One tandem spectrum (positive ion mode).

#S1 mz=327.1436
MID-SIZE PEAKS (5-20%): 81.0698 [C6H9+], 95.0856 [C7H11+], 149.0962 [C10H13O+ (C6H10O6 lost)], 151.0383 [C8H7O3+ (C8H16O4 lost)], 159.1166 [C12H15+ (C4H8O7 lost)], 201.1280 [C14H17O+ (C2H6O6 lost)], 203.1074 [C13H15O2+ (C3H8O5 lost)], 217.1215 [C14H17O2+ (C2H6O5 lost)], 235.1320 [C14H19O3+ (C2H4O4 lost)], 245.1173 [C15H17O3+ (CH6O4 lost)], 245.1532, 247.1335 [C15H19O3+ (CH4O4 lost)], 277.0871, 286.2195, 293.1371
BIG PEAKS (above 20% of base peak): 75.0260, 98.9841, 107.0855 [C8H11+], 137.0595 [C8H9O2+ (C8H14O5 lost)], 167.1066 [C10H15O2+ (C6H8O5 lost)], 256.1096 [C16H16O3+•], 263.1273 [C15H19O4+ (CH2O2 + H2O lost)]
Call: Tentative composition C16H23O7+. It comes off at 9.1 min.

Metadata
The study covers: Bacteria, Fungi
Instrument: Q Exactive Plus
Sample metadata: material: wood shavings extract; method: reverse phase LC-MS/MS, Q Exactive Plus; extract: 50% methanol soak
Project: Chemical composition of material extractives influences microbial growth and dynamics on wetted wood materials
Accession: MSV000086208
